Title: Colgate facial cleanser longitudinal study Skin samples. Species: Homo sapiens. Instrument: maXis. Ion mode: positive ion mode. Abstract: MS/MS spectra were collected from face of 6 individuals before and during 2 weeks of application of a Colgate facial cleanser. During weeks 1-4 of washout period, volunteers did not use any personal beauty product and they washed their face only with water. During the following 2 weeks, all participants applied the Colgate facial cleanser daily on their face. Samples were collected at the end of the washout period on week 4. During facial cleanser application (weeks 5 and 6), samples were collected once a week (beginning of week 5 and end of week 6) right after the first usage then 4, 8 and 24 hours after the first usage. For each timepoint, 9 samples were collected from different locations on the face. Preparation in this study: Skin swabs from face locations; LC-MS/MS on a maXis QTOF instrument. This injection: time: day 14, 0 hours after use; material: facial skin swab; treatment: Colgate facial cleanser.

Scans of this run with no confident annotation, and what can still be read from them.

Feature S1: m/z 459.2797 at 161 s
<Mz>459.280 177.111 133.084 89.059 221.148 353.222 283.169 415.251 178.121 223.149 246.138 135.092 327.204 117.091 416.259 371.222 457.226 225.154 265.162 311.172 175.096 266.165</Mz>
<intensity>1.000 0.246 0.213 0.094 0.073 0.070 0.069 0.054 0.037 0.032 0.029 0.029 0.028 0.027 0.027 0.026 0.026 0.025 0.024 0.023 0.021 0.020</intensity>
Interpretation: [M+H]+ of C20H42O11, probably decaethylene glycol, OCCOCCOCCOCCOCCOCCOCCOCCOCCOCCO.

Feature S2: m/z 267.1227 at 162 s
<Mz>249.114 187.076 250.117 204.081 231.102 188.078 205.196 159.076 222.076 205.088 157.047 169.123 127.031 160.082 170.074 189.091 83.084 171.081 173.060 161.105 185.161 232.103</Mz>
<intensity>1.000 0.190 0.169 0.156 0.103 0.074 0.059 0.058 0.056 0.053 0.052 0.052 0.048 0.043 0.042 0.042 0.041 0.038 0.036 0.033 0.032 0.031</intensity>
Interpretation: Composition C14H19O5+; not identified further. This scan alone may not settle the call.

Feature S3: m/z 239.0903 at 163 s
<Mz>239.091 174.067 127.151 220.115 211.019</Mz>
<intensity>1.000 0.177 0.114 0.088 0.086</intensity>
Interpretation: Best ion formula, uncertain: C12H15O5+.

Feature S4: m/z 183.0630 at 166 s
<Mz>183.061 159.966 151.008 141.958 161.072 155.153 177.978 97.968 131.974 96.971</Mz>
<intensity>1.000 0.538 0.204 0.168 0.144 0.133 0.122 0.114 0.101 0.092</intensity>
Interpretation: Likely inorganic or metal-containing ion. Confidence 0.80.

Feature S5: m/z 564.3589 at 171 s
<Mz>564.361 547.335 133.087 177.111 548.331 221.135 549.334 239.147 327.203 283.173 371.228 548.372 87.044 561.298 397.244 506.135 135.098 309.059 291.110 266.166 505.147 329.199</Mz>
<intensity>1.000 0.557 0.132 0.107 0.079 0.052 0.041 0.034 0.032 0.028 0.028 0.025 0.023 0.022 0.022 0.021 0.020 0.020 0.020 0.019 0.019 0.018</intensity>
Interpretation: [M+NH4]+ of C24H50O13, probably dodecaethylene glycol, OCCOCCOCCOCCOCCOCCOCCOCCOCCOCCOCCOCCO. Confidence 0.77.
Possible structures for C24H50O13 [M+NH4]+ (probability): dodecaethylene glycol, OCCOCCOCCOCCOCCOCCOCCOCCOCCOCCOCCOCCO, p=0.77; none of these, p=0.23
Assigned peaks: 87.044: C4H7O2+; 133.087: C6H13O3+; 177.111: C8H17O4+; 239.147: C10H23O6+; 283.173: C12H27O7+; 327.203: C14H31O8+; 371.228: C16H35O9+; 547.335: C24H51O13+; 548.331: C23H50NO13+; 564.361: C24H54NO13+ precursor

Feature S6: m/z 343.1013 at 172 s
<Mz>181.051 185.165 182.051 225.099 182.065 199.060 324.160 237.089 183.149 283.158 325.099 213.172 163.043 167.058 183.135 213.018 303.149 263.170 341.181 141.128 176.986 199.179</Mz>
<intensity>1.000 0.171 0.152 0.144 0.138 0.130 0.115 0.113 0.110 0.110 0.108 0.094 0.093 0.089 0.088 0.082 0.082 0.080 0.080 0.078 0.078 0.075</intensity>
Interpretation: Best ion formula, uncertain: C15H19O9+. This scan alone may not settle the call.

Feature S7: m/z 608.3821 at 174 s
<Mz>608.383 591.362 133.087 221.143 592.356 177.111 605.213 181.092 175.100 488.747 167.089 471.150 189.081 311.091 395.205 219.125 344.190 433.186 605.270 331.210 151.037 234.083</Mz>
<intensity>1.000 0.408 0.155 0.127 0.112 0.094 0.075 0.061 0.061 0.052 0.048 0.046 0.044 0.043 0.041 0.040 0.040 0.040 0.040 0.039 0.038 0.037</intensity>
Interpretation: Best ion formula, uncertain: C26H58NO14+. Confidence 0.75.
Assigned peaks: 133.087: C6H13O3+; 177.111: C8H17O4+; 331.210: C17H31O6+; 344.190: C13H30NO9+; 591.362: C26H55O14+; 592.356: C25H54NO14+; 608.383: C26H58NO14+ precursor

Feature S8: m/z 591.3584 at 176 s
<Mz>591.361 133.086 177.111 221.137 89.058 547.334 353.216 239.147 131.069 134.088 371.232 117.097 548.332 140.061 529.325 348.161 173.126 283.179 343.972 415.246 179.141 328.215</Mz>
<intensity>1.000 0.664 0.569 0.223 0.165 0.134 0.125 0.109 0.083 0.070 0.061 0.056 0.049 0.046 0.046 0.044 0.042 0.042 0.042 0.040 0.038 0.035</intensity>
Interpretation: [M+H]+ of C26H54O14, probably HO-PEG13-OH, OCCOCCOCCOCCOCCOCCOCCOCCOCCOCCOCCOCCOCCO. Confidence 0.87.
Possible structures for C26H54O14 [M+H]+ (probability): HO-PEG13-OH, OCCOCCOCCOCCOCCOCCOCCOCCOCCOCCOCCOCCOCCO, p=0.87; none of these, p=0.13
Assigned peaks: 133.086: C6H13O3+; 177.111: C8H17O4+; 179.141: C12H19O+; 221.137: C10H21O5+; 239.147: C10H23O6+; 353.216: C16H33O8+; 529.325: C24H49O12+; 547.334: C24H51O13+; 591.361: C26H55O14+ precursor

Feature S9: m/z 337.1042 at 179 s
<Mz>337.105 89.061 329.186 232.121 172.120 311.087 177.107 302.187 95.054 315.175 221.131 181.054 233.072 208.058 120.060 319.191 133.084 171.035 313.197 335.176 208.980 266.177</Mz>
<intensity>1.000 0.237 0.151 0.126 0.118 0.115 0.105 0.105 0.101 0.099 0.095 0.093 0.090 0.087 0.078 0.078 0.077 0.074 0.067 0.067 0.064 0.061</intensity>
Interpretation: Best ion formula, uncertain: C20H17O5+. Possibly formed in the source.

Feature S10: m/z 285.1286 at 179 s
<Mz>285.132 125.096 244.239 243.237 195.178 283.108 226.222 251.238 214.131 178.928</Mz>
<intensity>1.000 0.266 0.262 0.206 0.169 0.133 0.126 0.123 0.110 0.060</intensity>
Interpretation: Best ion formula, uncertain: C12H22NaO6+. Another ion of the same compound would help confirm this.

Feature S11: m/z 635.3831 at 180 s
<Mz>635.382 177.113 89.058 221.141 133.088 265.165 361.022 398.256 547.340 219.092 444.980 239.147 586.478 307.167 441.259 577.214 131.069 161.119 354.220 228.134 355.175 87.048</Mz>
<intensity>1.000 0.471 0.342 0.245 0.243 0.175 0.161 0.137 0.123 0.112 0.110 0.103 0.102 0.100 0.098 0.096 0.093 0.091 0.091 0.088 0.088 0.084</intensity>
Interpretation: Best ion formula, uncertain: C28H59O15+. This scan alone may not settle the call.

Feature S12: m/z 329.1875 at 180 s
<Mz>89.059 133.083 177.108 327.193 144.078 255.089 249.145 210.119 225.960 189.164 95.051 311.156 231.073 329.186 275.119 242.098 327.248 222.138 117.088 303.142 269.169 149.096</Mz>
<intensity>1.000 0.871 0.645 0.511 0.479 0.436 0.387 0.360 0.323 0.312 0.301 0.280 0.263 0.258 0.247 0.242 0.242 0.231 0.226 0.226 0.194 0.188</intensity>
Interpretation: Best ion formula, uncertain: C19H25N2O3+. This scan alone may not settle the call. Some main peaks are unassigned, so the spectrum may be mixed.

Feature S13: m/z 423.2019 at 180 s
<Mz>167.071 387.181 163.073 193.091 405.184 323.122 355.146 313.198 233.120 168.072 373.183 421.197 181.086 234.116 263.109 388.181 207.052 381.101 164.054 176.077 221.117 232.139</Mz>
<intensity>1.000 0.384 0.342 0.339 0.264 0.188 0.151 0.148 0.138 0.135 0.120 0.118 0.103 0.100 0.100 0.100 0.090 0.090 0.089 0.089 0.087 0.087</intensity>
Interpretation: Best ion formula, uncertain: C22H31O8+.

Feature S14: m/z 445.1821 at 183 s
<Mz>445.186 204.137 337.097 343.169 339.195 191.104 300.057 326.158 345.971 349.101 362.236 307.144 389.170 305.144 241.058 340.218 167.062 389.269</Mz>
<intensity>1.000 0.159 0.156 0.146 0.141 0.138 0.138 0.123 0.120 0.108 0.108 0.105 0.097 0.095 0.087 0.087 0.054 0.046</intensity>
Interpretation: Best ion formula, uncertain: C22H30NaO8+. This scan alone may not settle the call.

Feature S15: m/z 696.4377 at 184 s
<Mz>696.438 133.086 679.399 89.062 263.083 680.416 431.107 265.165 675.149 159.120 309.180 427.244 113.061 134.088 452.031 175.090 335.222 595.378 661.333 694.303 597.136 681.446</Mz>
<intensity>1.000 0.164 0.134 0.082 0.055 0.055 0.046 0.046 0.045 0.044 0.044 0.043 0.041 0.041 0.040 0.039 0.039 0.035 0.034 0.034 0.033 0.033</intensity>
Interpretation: Best ion formula, uncertain: C30H66NO16+.

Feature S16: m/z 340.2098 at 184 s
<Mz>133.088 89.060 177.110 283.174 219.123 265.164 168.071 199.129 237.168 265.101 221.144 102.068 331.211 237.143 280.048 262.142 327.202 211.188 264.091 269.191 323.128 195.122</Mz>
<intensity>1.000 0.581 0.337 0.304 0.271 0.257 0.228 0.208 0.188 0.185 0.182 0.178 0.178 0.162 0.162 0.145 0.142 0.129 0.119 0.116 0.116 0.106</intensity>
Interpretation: Best ion formula, uncertain: C18H30NO5+. This scan alone may not settle the call.

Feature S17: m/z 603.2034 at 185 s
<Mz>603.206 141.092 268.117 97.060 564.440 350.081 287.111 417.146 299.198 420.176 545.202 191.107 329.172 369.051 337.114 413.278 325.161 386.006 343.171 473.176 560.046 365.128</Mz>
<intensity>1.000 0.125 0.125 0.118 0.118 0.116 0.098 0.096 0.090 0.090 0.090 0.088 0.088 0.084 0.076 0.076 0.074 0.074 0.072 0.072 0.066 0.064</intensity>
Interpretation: Best ion formula, uncertain: C28H36NaO13+. Confidence 0.67.
Assigned peaks: 191.107: C12H15O2+; 337.114: C13H21O10+; 343.171: C15H28NaO7+; 365.128: C11H25O13+; 473.176: C23H30NaO9+; 603.206: C28H36NaO13+ precursor

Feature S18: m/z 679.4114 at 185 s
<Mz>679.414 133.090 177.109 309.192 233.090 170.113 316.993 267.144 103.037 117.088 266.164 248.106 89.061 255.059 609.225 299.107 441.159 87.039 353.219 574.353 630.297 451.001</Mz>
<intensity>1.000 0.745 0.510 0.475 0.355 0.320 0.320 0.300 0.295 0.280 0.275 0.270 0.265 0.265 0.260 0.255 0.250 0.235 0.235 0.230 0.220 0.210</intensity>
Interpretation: Best ion formula, uncertain: C30H63O16+. This scan alone may not settle the call.

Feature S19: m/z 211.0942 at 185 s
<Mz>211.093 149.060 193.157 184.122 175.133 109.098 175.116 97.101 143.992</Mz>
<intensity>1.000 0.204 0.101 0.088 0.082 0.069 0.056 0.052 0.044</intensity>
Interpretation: Best ion formula, uncertain: C9H16NaO4+. This scan alone may not settle the call.

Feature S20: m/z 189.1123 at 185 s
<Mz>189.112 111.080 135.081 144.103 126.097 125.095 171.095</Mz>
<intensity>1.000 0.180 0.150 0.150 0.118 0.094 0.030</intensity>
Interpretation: C9H17O4+; most likely C9H16O4 as [M+H]+. No structure assigned. Confidence 0.84.
Possible structures for C9H16O4 [M+H]+ (probability): 4-hydroxy-6-propan-2-yloxane-2-carboxylic acid, CC(C)C1CC(O)CC(C(=O)O)O1, p=0.11; 3-hydroxy-4,4-dimethyl-5-oxoheptanoic acid, CCC(=O)C(C)(C)C(O)CC(=O)O, p=0.04; none of these, p=0.85
Assigned peaks: 111.080: C7H11O+; 125.095: C8H13O+; 135.081: C9H11O+; 189.112: C9H17O4+ precursor

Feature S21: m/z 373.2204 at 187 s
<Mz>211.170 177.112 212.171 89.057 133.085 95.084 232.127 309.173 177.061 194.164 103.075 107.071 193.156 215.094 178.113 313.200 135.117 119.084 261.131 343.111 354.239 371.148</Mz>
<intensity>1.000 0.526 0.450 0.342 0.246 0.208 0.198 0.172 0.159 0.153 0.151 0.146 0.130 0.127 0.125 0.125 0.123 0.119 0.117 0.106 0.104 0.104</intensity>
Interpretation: Best ion formula, uncertain: C19H33O7+. Confidence 0.62.
Possible structures for C19H32O7 [M+H]+ (probability): CC1=CC(=O)CC(C)(C)C1CCC(C)OC1OC(CO)C(O)C(O)C1O, p=0.13; Megastigm-5-en-4-one 9-glucoside, CC1=C(CCC(C)OC2OC(CO)C(O)C(O)C2O)C(C)(C)CCC1=O, p=0.05; none of these, p=0.82
Assigned peaks: 95.084: C7H11+; 103.075: C5H11O2+; 107.071: C4H11O3+; 119.084: C9H11+; 133.085: C6H13O3+; 135.117: C10H15+; 177.112: C8H17O4+; 211.170: C13H23O2+; 261.131: C12H21O6+; 313.200: C17H29O5+

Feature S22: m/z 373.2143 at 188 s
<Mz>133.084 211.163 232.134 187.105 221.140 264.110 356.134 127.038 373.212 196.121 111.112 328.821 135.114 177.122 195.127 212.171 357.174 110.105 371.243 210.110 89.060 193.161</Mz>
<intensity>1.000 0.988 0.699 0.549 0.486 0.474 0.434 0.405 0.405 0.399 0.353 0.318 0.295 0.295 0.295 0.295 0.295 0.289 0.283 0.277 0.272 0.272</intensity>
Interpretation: Losses from the precursor: C6H10O5 to 211.163. Low-mass fragments fit 89.060 C4H9O2+. Formula: undetermined. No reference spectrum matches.
